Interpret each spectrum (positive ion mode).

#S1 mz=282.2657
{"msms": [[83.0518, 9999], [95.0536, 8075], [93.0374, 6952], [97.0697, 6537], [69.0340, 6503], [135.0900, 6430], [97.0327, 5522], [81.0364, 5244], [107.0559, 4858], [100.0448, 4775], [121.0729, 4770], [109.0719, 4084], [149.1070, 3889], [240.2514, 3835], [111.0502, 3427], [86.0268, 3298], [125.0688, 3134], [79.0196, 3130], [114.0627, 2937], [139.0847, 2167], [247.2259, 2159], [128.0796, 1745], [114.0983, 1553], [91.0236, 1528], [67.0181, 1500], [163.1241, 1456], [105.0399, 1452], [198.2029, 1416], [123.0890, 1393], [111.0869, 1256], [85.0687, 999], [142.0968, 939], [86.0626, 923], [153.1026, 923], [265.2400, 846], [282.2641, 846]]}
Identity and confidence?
Small ions: 69.0340 C4H5O+, 67.0181 C4H3O+. Retention 6.7 min.

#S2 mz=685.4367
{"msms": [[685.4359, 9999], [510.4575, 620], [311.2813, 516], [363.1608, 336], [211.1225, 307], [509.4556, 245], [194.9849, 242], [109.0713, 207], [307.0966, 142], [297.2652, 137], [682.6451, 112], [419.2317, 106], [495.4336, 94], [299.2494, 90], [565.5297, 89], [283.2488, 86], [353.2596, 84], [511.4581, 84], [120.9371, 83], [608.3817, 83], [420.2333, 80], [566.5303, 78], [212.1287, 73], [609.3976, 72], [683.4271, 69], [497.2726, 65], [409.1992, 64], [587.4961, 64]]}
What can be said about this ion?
Tentative composition C42H63NaO4P+. This scan alone may not settle the call. Retention 6.7 min.

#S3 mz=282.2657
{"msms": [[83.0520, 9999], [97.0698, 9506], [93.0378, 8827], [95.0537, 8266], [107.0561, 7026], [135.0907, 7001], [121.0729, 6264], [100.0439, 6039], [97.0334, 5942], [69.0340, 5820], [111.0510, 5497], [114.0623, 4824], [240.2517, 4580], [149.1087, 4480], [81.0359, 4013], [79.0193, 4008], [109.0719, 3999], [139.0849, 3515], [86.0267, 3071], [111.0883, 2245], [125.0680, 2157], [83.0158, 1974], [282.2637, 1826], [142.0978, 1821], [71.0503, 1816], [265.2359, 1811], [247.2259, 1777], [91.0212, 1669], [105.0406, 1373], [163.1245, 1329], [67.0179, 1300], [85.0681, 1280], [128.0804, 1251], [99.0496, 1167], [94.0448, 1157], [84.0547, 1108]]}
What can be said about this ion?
Small ions: 69.0340 C4H5O+, 67.0179 C4H3O+. Retention 6.7 min.

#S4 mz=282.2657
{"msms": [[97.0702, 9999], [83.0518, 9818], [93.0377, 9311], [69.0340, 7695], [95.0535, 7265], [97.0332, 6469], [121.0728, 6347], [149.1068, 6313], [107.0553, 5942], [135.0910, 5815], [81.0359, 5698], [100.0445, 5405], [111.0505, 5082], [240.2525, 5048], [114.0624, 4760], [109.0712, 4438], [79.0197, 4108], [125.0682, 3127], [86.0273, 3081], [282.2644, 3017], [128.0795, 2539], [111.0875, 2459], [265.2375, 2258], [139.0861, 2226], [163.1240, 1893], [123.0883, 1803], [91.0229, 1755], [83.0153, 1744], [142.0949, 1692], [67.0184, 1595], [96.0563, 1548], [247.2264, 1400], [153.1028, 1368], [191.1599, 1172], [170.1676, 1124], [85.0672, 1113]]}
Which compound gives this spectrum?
Mass differences fit NH3 to 265.2375. Small ions: 69.0340 C4H5O+, 67.0184 C4H3O+. Retention 6.7 min.

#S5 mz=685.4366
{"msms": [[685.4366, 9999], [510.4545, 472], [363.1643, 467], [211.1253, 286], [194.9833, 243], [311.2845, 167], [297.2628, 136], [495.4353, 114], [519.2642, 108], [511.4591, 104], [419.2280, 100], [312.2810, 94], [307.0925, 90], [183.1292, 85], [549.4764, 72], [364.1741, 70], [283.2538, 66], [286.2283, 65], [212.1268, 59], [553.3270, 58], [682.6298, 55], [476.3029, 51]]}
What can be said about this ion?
Tentative composition C42H63NaO4P+. This scan alone may not settle the call. Retention 6.7 min.

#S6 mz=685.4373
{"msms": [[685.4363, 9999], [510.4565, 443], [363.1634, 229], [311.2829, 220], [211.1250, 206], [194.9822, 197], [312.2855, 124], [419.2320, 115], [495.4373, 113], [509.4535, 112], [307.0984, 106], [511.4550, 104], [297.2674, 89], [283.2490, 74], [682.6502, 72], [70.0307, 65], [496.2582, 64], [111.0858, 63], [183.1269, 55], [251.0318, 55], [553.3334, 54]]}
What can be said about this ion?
Tentative composition C42H63NaO4P+. This scan alone may not settle the call. Retention 6.8 min.

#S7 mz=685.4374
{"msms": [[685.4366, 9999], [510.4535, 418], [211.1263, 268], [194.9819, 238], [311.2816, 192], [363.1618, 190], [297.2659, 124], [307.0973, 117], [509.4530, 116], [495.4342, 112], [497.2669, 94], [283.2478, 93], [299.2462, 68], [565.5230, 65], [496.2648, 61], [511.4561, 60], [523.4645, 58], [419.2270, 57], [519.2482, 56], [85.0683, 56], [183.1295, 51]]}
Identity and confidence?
Tentative composition C42H63NaO4P+. This ion alone may not settle the call. Retention 6.8 min.

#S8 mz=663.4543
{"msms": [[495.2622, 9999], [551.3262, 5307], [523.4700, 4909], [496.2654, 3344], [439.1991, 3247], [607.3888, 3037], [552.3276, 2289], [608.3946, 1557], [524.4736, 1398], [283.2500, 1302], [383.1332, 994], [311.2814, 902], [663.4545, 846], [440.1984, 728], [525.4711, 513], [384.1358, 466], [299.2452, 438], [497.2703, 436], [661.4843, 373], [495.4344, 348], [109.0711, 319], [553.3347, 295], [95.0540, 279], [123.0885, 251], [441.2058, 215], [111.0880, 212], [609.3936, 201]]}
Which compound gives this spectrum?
Tentatively Tris(2,4-di-tert-butylphenyl)phosphate, CC(C)(C)c1ccc(OP(=O)(Oc2ccc(C(C)(C)C)cc2C(C)(C)C)Oc2ccc(C(C)(C)C)cc2C(C)(C)C)c(C(C)(C)C)c1 (C42H63O4P, [M+H]+). Retention 6.9 min.

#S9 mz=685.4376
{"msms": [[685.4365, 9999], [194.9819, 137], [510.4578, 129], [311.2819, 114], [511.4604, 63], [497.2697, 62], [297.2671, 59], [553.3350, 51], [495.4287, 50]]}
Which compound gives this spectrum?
The ion is C42H63NaO4P+. This ion alone may not settle the call. Retention 6.9 min.

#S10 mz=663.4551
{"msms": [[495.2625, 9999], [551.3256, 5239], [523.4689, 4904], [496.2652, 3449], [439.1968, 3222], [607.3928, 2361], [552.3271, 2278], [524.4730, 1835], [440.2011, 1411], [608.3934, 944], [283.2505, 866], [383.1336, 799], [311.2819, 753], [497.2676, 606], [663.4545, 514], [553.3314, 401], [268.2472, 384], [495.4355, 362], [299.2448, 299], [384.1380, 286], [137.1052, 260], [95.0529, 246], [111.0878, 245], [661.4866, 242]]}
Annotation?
Tentatively Tris(2,4-di-tert-butylphenyl)phosphate, CC(C)(C)c1ccc(OP(=O)(Oc2ccc(C(C)(C)C)cc2C(C)(C)C)Oc2ccc(C(C)(C)C)cc2C(C)(C)C)c(C(C)(C)C)c1 (C42H63O4P, [M+H]+). Retention 6.9 min.

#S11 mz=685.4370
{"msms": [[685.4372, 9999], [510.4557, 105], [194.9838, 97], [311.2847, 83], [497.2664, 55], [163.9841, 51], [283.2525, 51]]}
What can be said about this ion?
The ion is C42H63NaO4P+. This ion alone may not settle the call. Estimated probability 0.91. Retention 6.9 min.

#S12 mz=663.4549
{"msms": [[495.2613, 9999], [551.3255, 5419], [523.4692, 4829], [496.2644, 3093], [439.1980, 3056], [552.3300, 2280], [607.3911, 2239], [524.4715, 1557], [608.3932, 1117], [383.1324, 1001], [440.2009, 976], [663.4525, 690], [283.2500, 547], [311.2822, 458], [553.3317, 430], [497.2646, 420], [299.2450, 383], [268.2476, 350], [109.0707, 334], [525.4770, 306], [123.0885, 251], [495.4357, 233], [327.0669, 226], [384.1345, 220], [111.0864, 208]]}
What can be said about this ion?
Tentatively Tris(2,4-di-tert-butylphenyl)phosphate, CC(C)(C)c1ccc(OP(=O)(Oc2ccc(C(C)(C)C)cc2C(C)(C)C)Oc2ccc(C(C)(C)C)cc2C(C)(C)C)c(C(C)(C)C)c1 (C42H63O4P, [M+H]+). Retention 6.9 min.

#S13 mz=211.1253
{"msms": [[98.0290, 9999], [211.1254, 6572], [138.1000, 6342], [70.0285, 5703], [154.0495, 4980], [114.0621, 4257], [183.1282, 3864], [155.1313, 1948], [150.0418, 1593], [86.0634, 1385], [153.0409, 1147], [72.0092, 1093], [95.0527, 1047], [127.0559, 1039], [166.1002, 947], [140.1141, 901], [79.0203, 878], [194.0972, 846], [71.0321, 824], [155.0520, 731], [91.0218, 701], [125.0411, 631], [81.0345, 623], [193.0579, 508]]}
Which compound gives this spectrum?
Unassigned. Retention 7.0 min.

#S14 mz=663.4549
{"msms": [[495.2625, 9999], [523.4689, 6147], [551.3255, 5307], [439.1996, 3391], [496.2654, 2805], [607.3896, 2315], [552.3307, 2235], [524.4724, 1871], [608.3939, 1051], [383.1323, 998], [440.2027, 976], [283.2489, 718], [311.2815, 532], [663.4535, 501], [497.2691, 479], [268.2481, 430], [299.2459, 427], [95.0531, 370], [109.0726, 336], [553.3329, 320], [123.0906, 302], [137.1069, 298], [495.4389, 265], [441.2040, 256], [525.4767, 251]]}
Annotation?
The ion is C42H64O4P+. This scan alone may not settle the call. Retention 7.0 min.

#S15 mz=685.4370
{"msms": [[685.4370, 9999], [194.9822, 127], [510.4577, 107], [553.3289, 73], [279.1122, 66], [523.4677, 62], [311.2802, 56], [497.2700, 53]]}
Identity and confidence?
The ion is C42H63NaO4P+. This ion alone may not settle the call. Retention 7.0 min.

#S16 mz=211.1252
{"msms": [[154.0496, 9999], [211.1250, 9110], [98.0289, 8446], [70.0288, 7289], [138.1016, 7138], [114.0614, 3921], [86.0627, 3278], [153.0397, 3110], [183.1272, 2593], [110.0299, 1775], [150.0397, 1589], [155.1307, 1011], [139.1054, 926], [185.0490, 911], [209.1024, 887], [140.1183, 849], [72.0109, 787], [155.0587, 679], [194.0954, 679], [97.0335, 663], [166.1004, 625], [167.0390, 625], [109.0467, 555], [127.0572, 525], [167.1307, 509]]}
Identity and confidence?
No annotation. Retention 7.0 min.

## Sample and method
Study organism: Skin microbe isolates
Acquired on: impact HD
Study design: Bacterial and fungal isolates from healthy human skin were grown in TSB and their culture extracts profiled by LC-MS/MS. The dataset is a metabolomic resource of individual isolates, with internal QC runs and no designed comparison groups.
Setting: human skin isolate
Medium: TSB
Extract: SPE HLB, 100% MeOH elution
Material: culture extract of skin isolate
Data set: Human Skin Microbiome Isolates
